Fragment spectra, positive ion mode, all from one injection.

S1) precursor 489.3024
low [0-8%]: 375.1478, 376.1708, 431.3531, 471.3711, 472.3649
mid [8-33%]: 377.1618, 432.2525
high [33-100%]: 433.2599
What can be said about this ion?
Tentative composition C29H44O4P+. What was isolated is the M+2 isotope of that ion. Eluted at 13.5 min.

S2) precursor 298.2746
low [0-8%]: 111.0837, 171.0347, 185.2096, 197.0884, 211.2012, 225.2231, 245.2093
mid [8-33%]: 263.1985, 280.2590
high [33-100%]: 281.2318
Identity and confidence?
Tentative composition C18H36NO2+. Some main peaks are unassigned, so the spectrum may be mixed. Eluted at 13.5 min.

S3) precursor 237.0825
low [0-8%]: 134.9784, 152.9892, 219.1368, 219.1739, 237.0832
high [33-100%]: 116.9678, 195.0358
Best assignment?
Reads as calcium adduct ion (CaC8H21O3S+). Confidence 0.93. Eluted at 13.5 min.

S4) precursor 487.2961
low [0-8%]: 263.0466
mid [8-33%]: 319.1090 [C17H20O4P+], 431.2340 [C25H36O4P+ (C4H8 lost)]
high [33-100%]: 375.1717 [C21H28O4P+]
What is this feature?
Tentatively CC(C)(C)c1cc2c(c(C(C)(C)C)c1)OP(=O)(O)Oc1c(cc(C(C)(C)C)cc1C(C)(C)C)C2 (C29H43O4P, [M+H]+). Confidence 0.54. Eluted at 13.6 min.
Candidates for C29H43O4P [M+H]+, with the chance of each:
CC(C)(C)c1cc2c(c(C(C)(C)C)c1)OP(=O)(O)Oc1c(cc(C(C)(C)C)cc1C(C)(C)C)C2 54%
CC(C)(C)c1ccc2c(C(C)(C)C)c1Cc1c(C(C)(C)C)ccc(c1C(C)(C)C)OP(=O)(O)O2 4%
COP1(=O)Oc2c(cc(C(C)(C)C)cc2C(C)(C)C)-c2cc(C(C)(C)C)cc(C(C)(C)C)c2O1 4%
CC(C)(C)c1cc2c(c(C(C)(C)C)c1)Cc1c(cc(C(C)(C)C)cc1C(C)(C)C)OP(=O)(O)O2 4%
none of these 34%

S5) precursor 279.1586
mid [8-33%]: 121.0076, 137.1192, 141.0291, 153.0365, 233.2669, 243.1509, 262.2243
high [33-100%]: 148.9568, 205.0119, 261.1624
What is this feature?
Composition C16H23O4+; not identified further. This scan alone may not settle the call. Some main peaks are unassigned, so the spectrum may be mixed. Eluted at 13.6 min.

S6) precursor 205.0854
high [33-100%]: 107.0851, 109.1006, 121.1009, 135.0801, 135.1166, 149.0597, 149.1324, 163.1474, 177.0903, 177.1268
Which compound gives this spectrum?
Tentative composition C12H13O3+. Eluted at 13.6 min.

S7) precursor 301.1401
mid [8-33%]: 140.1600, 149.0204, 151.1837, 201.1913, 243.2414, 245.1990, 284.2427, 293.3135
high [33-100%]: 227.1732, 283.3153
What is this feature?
Tentative composition C16H22NaO4+. Some main peaks are unassigned, so the spectrum may be mixed. Eluted at 13.6 min.

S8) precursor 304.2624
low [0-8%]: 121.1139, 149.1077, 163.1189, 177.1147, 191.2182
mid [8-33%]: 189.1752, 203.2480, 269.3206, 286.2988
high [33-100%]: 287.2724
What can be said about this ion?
Composition C20H34NO+; not identified further. This scan alone may not settle the call. Some main peaks are unassigned, so the spectrum may be mixed. Eluted at 13.7 min.

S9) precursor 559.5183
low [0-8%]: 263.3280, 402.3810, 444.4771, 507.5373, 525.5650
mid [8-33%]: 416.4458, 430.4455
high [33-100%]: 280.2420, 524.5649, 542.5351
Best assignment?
Tentative composition C36H67N2O2+. This scan alone may not settle the call. Some main peaks are unassigned, so the spectrum may be mixed. Eluted at 13.8 min.

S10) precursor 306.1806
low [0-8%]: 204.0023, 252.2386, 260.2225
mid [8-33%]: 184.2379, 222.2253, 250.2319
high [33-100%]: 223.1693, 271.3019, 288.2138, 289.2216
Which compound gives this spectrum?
Tentative composition C16H24N3O3+. This scan alone may not settle the call. Some main peaks are unassigned, so the spectrum may be mixed. Eluted at 13.8 min.

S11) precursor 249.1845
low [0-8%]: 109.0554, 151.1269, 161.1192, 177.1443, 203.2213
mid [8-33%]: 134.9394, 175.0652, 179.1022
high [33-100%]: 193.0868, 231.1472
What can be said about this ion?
Composition C16H25O2+; not identified further. This scan alone may not settle the call. Some main peaks are unassigned, so the spectrum may be mixed. Eluted at 13.9 min.

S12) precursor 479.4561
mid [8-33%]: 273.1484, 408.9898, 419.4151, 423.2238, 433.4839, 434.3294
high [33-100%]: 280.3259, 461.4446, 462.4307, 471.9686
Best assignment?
Tentative composition C30H59N2O2+. Some main peaks are unassigned, so the spectrum may be mixed. Eluted at 13.9 min.

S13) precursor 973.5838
low [0-8%]: 486.7974, 488.3936, 507.4953, 905.2635, 930.2688
mid [8-33%]: 263.1173 [C8H25O5P2+], 319.1321 [C21H19O3+]
high [33-100%]: 375.1808, 431.2719, 487.4643
What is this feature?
Tentative composition C58H87O8P2+. This scan alone may not settle the call. Confidence 0.76. Eluted at 13.9 min.
Candidates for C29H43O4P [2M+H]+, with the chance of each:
CC(C)(C)c1cc2c(c(C(C)(C)C)c1)OP(=O)(O)Oc1c(cc(C(C)(C)C)cc1C(C)(C)C)C2 30%
none of these 70%

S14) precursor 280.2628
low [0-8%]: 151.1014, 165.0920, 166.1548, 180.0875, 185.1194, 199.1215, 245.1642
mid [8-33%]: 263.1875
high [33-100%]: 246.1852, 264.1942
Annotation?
Composition C18H34NO+; not identified further. This scan alone may not settle the call. Some main peaks are unassigned, so the spectrum may be mixed. Eluted at 14.0 min.

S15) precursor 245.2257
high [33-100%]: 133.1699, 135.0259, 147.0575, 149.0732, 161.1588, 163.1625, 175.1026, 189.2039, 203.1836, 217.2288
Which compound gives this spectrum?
Composition C18H29+; not identified further. This scan alone may not settle the call. Some main peaks are unassigned, so the spectrum may be mixed. Eluted at 14.1 min.

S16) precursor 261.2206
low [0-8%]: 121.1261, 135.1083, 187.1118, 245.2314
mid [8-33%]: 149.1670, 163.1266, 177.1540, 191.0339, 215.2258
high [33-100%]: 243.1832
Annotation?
Composition C18H29O+; not identified further. This scan alone may not settle the call. Some main peaks are unassigned, so the spectrum may be mixed. Eluted at 14.2 min.

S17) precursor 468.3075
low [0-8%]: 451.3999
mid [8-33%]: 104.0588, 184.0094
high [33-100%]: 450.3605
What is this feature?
Tentative composition C22H47NO7P+. This scan alone may not settle the call. Some main peaks are unassigned, so the spectrum may be mixed. Eluted at 14.2 min.

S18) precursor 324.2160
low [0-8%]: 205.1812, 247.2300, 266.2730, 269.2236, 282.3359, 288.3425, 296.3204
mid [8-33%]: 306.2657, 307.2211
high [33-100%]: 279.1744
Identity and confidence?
Tentative composition C18H30NO4+. Some main peaks are unassigned, so the spectrum may be mixed. Eluted at 14.3 min.

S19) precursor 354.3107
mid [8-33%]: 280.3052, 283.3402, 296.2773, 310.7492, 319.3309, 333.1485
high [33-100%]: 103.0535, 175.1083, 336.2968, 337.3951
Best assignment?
Reads as siloxane background ion. This scan alone may not settle the call. Confidence 0.93. Eluted at 14.3 min.

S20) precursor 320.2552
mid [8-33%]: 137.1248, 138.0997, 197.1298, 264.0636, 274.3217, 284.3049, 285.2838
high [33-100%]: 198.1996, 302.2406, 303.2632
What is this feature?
Composition C18H35NNaO2+; not identified further. This ion alone may not settle the call. Eluted at 14.5 min.

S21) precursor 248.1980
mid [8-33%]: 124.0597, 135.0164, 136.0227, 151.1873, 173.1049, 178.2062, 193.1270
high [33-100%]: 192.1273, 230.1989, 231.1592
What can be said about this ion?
Composition C14H27NNaO+; not identified further. This ion alone may not settle the call. Some main peaks are unassigned, so the spectrum may be mixed. Eluted at 14.5 min.

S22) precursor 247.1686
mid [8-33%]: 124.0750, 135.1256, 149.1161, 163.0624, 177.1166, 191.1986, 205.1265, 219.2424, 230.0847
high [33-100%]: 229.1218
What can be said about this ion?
Composition C16H23O2+; not identified further. This scan alone may not settle the call. Some main peaks are unassigned, so the spectrum may be mixed. Eluted at 14.5 min.

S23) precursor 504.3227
low [0-8%]: 121.0282, 128.9529, 206.9774, 374.1618, 430.2227, 448.1695, 487.2948
mid [8-33%]: 319.1089 [C17H20O4P+], 431.2336 [C25H36O4P+ (C4H11N lost)]
high [33-100%]: 375.1715 [C21H28O4P+]
Annotation?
C29H47NO4P+; most likely C29H43O4P as [M+NH4]+. No structure assigned. Confidence 0.73. Eluted at 14.6 min.
Candidates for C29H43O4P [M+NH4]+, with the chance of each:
CC(C)(C)c1cc2c(c(C(C)(C)C)c1)OP(=O)(O)Oc1c(cc(C(C)(C)C)cc1C(C)(C)C)C2 36%
none of these 64%

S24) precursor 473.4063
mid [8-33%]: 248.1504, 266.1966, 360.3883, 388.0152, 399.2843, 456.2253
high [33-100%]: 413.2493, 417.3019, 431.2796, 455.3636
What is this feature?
Tentative composition C28H54N2NaO2+. This ion alone may not settle the call. Some main peaks are unassigned, so the spectrum may be mixed. Eluted at 14.7 min.

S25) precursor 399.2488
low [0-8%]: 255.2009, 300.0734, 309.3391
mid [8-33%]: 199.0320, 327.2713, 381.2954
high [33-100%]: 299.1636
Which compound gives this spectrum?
Tentative composition C18H40O7P+. This scan alone may not settle the call. Eluted at 14.7 min.

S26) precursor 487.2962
low [0-8%]: 210.1098, 257.0575, 263.0465
mid [8-33%]: 319.1089 [C17H20O4P+], 431.2340 [C25H36O4P+ (C4H8 lost)]
high [33-100%]: 375.1716 [C21H28O4P+]
What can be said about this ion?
Tentatively CC(C)(C)c1cc2c(c(C(C)(C)C)c1)OP(=O)(O)Oc1c(cc(C(C)(C)C)cc1C(C)(C)C)C2 (C29H43O4P, [M+H]+). Confidence 0.53. Eluted at 14.7 min.
Candidates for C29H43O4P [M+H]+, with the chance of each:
CC(C)(C)c1cc2c(c(C(C)(C)C)c1)OP(=O)(O)Oc1c(cc(C(C)(C)C)cc1C(C)(C)C)C2 53%
CC(C)(C)c1ccc2c(C(C)(C)C)c1Cc1c(C(C)(C)C)ccc(c1C(C)(C)C)OP(=O)(O)O2 4%
COP1(=O)Oc2c(cc(C(C)(C)C)cc2C(C)(C)C)-c2cc(C(C)(C)C)cc(C(C)(C)C)c2O1 4%
CC(C)(C)c1cc2c(c(C(C)(C)C)c1)Cc1c(cc(C(C)(C)C)cc1C(C)(C)C)OP(=O)(O)O2 4%
none of these 35%

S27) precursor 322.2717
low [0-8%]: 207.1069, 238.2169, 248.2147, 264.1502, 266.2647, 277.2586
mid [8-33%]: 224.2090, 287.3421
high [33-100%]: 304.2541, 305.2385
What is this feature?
Tentative composition C20H36NO2+. This scan alone may not settle the call. Some main peaks are unassigned, so the spectrum may be mixed. Eluted at 14.8 min.

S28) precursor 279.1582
mid [8-33%]: 123.1167 [C9H15+], 233.2260
high [33-100%]: 95.0852 [C7H11+], 109.1009 [C8H13+], 127.1117 [C8H15O+], 135.1168 [C10H15+], 167.1429 [C11H19O+], 243.2105, 261.2211, 262.2242
Which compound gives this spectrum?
C16H23O4+; most likely C16H22O4 as [M+H]+. No structure assigned. Confidence 0.97. Eluted at 14.8 min.
Candidates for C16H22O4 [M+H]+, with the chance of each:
Dibutyl phthalate, CCCCOC(=O)c1ccccc1C(=O)OCCCC 8%
Diisobutyl phthalate, CC(C)COC(=O)c1ccccc1C(=O)OCC(C)C 4%
none of these 88%

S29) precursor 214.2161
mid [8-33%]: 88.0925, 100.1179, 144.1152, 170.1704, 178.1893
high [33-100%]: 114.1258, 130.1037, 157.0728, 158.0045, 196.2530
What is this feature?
Tentative composition C13H28NO+. This scan alone may not settle the call. Some main peaks are unassigned, so the spectrum may be mixed. Eluted at 14.8 min.

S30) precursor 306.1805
low [0-8%]: 95.0852 [C7H11+], 109.1010 [C8H13+], 121.1009 [C9H13+], 123.1167 [C9H15+], 124.1198, 223.1078 [C11H15N2O3+ (C5H9N lost)], 271.2417
mid [8-33%]: 222.1237 [C11H16N3O2+ (C5H8O lost)], 289.2523
high [33-100%]: 306.1809 [C16H24N3O3+ (precursor)]
Best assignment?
Tentative composition C16H24N3O3+. This scan alone may not settle the call. Confidence 0.72. Eluted at 14.9 min.

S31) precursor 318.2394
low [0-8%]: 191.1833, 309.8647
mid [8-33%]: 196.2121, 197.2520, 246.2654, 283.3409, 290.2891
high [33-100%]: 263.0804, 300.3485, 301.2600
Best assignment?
Composition C18H33NNaO2+; not identified further. This ion alone may not settle the call. Some main peaks are unassigned, so the spectrum may be mixed. Eluted at 15.0 min.

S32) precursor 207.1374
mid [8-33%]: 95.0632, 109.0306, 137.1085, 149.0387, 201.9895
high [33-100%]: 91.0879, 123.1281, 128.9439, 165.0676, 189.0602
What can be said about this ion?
Composition C13H19O2+; not identified further. This scan alone may not settle the call. Some main peaks are unassigned, so the spectrum may be mixed. Eluted at 15.0 min.

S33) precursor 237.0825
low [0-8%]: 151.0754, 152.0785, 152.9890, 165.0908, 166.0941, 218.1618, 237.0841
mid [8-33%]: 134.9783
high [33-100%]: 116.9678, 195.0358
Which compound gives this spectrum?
Reads as calcium adduct ion (CaC8H21O3S+). Confidence 0.93. Eluted at 15.0 min.

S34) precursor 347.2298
low [0-8%]: 188.1043 [C10H15NNaO+], 202.1203 [C11H17NNaO+], 287.1729 [C15H24N2NaO2+ (C3H8O lost)], 329.2201 [C18H30N2NaO2+ (H2O lost)]
mid [8-33%]: 206.1149 [C10H17NNaO2+], 221.1263 [C10H18N2NaO2+], 234.1462 [C12H21NNaO2+], 300.2295
high [33-100%]: 220.1308 [C11H19NNaO2+], 347.2297 [C18H32N2NaO3+ (precursor)]
Annotation?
Tentative composition C18H32N2NaO3+. Confidence 0.56. Eluted at 15.1 min.

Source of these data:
Source: Homo sapiens
Mass spectrometer: LTQ Orbitrap Velos
This injection: material: Calu-3 2B4 cells; method: lipidomics, positive mode; treatment: mock infection; time: 18 hours
Title: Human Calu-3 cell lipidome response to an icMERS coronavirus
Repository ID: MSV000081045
